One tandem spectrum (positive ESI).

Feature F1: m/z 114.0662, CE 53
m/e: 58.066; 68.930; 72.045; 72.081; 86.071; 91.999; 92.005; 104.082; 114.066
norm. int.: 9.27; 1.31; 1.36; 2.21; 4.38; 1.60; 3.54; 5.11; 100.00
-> Tentatively Creatinine, CN1CC(=O)NC1=N (C4H7N3O, [M+H]+). Likely class: Carboxylic acids and derivatives. RT = 5.4 min.
Candidates, with the chance of each: Creatinine, CN1CC(=O)NC1=N as [M+H]+ 0.64 | Creatine, CN(CC(=O)O)C(=N)N as [M+H-H2O]+ 0.10 | 4-methyl-5,6-dihydro-1,2,4-triazin-3-one, CN1CCN=NC1=O as [M+H]+ 0.05 | not listed 0.21
Fragment ions: 58.066 C3H8N+ | 72.045 C3H6NO+ | 86.071 C3H8N3+ | 114.066 C4H8N3O+ precursor

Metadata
Source: Mus musculus
Instrument: Thermo Q Exactive Orbitrap
Sample metadata: material: duodenum intestinal content; dose: 3 µg per mouse; time: 4 h after injection; treatment: intracerebroventricular leptin; sample source: Intestinal content; chromatography: HILIC; Merck SeQuant ZIC-HILIC (150 x 2.1 mm, 5 µm)
Study: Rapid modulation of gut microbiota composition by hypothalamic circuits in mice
